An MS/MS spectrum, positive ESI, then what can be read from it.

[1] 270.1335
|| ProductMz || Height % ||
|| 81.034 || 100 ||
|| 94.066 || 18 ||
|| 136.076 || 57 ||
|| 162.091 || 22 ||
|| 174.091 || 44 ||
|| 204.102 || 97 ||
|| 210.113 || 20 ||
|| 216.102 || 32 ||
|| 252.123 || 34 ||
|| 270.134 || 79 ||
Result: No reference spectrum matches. No confident formula. Low-mass fragments fit 136.076 C8H10NO+, 94.066 C6H8N+. Retention 1.8 min.

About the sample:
Organism or sample type: Nigrospora oryzae
MS platform: Q Exactive Plus
Preparation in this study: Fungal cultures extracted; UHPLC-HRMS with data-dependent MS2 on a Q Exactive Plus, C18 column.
Method: UHPLC-HRMS ddMS2 C18 Q Exactive Plus
Study: environmental fungi dataset 01
